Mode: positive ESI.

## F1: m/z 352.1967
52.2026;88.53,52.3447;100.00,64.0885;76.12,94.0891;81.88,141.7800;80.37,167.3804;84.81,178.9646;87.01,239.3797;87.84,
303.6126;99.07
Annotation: Best ion formula, uncertain: C15H30NO8+. Another ion of the same compound would help confirm this. Much of the strong signal is not assigned to this ion. tR 11.1 min. CE 30.

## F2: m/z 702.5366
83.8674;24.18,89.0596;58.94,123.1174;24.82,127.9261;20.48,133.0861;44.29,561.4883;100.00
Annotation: Fragments with one fitting formula: 133.0861 C6H13O3+, 89.0596 C4H9O2+. No confident formula. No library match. The spectrum may be mixed. tR 11.1 min. CE 30.

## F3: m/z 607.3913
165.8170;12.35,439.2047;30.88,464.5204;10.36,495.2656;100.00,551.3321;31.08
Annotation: C38H56O4P+; most likely C38H55O4P as [M+H]+. No structure assigned. This scan alone may not settle the call. Confidence 0.82. tR 11.2 min. CE 30.
Annotated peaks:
- m/z 495.2656 C30H40O4P+
Chance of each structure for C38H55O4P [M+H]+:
- CC(C)(C)c1ccc(OP(=O)(Oc2ccc(C(C)(C)C)cc2C(C)(C)C)Oc2ccc(C(C)(C)C)cc2C(C)(C)C)cc1 (in silico) 0.13
- (2-tert-butylphenyl) bis(2,4-ditert-butylphenyl) phosphate, CC(C)(C)c1ccc(OP(=O)(Oc2ccccc2C(C)(C)C)Oc2ccc(C(C)(C)C)cc2C(C)(C)C)c(C(C)(C)C)c1 0.03
- none of these 0.84

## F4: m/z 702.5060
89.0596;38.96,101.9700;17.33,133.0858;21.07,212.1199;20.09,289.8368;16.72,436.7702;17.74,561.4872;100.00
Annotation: Best ion formula, uncertain: C38H73NO8P+. tR 11.3 min. CE 30.
Annotated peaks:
- m/z 561.4872 C36H65O4+

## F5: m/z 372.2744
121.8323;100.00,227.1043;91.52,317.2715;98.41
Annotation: Ion formula C20H38NO5+; adduct and structure open. This scan alone may not settle the call. The spectrum may be mixed. tR 11.3 min. CE 30.

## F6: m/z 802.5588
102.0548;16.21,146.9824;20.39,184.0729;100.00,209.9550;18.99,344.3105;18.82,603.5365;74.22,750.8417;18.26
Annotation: C43H81NO10P+; most likely C43H80NO10P as [M+H]+. No structure assigned. Confidence 0.86. The spectrum may be mixed. tR 11.3 min. CE 30.
Annotated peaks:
- m/z 102.0548 C4H8NO2+
- m/z 184.0729 C5H15NO4P+
- m/z 209.9550 C4H3O8P+•
- m/z 603.5365 C42H69NO+•
Chance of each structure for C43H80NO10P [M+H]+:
- CCCCCCCCC=CCCCCCCCC(=O)OCC(COP(=O)(O)OCCNCC(=O)O)OC(=O)CCCCCCCC=CCCCCCCCC (in silico) 0.05
- CCCCCCCCC=CCCCCCCCC(=O)OCC(COP(=O)(O)OCC(N)C(=O)OC)OC(=O)CCCCCCCC=CCCCCCCCC 0.05
- CCCCCCCCC=CCCCCCCCC(=O)OCC(COP(=O)(O)OC(C)C(N)C(=O)O)OC(=O)CCCCCCCC=CCCCCCCCC 0.04
- none of these 0.86

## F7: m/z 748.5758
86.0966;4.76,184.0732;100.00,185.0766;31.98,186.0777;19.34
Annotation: Probably PC 33:1, C41H80NO8P, as [M+H]+. What was isolated is the M+2 isotope of that ion. Confidence 0.89. tR 11.3 min. CE 30.

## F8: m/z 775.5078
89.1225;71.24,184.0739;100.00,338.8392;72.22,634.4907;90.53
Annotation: Best ion formula, uncertain: C42H74NNaO8P+. What was isolated is the M+1 isotope of that ion. Confidence 0.86. tR 11.4 min. CE 30.

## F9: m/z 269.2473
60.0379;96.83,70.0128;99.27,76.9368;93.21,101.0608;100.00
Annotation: Ion formula C17H33O2+; adduct and structure open. This scan alone may not settle the call. Much of the strong signal is not assigned to this ion. The spectrum may be mixed. tR 11.4 min. CE 30.

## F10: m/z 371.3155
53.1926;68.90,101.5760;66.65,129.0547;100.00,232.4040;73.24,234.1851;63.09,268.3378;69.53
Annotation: Best ion formula, uncertain: C22H43O4+. Much of the strong signal is not assigned to this ion. tR 11.4 min. CE 30.

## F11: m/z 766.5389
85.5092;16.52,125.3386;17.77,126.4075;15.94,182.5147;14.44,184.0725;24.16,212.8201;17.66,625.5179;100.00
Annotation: Best ion formula, uncertain: C43H77NO8P+. Confidence 0.72. tR 11.5 min. CE 30.
Annotated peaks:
- m/z 184.0725 C5H15NO4P+
- m/z 625.5179 C41H69O4+

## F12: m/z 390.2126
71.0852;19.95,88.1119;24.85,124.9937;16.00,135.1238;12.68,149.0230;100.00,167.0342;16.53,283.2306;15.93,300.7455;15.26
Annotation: Fragments with one fitting formula: 88.1119 C5H14N+, 71.0852 C5H11+. No confident formula. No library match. The spectrum may be mixed. tR 11.5 min. CE 30.

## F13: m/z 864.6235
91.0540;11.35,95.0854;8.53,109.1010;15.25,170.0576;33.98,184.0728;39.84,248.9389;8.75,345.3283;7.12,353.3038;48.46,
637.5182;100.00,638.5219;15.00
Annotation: Fragments with one fitting formula: 109.1010 C8H13+, 95.0854 C7H11+, 91.0540 C7H7+. No confident formula. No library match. tR 11.5 min. CE 30.

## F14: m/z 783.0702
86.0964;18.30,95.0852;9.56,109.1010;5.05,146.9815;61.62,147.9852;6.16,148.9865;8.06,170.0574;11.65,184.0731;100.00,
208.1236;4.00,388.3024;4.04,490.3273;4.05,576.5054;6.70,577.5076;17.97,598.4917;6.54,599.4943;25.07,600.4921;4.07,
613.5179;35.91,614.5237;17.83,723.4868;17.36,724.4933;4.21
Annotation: Fragments with one fitting formula: 109.1010 C8H13+, 95.0852 C7H11+, 86.0964 C5H12N+. No confident formula. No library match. tR 11.5 min. CE 30.

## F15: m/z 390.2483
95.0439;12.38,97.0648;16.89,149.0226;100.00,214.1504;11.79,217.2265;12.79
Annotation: Fragments with one fitting formula: 149.0226 C8H5O3+, 97.0648 C6H9O+. No confident formula. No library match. tR 11.6 min. CE 30.

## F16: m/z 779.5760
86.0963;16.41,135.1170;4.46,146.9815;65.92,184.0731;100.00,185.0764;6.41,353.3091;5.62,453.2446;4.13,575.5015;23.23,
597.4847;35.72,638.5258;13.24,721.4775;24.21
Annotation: Best ion formula, uncertain: C45H81NO7P+. tR 11.6 min. CE 30.

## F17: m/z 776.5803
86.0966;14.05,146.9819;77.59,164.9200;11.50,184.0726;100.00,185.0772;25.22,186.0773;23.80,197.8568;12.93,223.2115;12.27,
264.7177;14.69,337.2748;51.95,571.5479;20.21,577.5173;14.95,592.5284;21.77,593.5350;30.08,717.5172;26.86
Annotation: Tentatively the lipid PC 34:1;O (C42H82NO9P, [M+H]+). Confidence 0.57. tR 11.7 min. CE 30.
Annotated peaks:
- m/z 86.0966 C5H12N+
- m/z 184.0726 C5H15NO4P+
- m/z 337.2748 C24H35N+•
- m/z 577.5173 C37H69O4+
- m/z 592.5284 C37H70NO4+

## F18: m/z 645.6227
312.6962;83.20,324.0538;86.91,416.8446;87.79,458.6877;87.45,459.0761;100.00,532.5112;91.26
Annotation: Likely inorganic or metal-containing ion. Confidence 0.65. tR 11.7 min. CE 30.

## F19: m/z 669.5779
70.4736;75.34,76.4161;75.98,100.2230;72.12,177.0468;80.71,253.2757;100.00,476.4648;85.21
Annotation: Best ion formula, uncertain: C39H77N2O6+. Another ion of the same compound would help confirm this. Much of the strong signal is not assigned to this ion. tR 11.7 min. CE 30.

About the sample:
Organism: Caenorhabditis elegans
Mass spectrometer: Thermo Orbitrap ID-X Tribrid
Medium: NGM plates with OP50, 51 mM NaCl
Time: day 1 adult
Material: whole worms (day 1 adults)
Method: positive mode lipidomics, C18
Genotype: wild type
Sample: sample source: C.Elegans tissue
Dataset: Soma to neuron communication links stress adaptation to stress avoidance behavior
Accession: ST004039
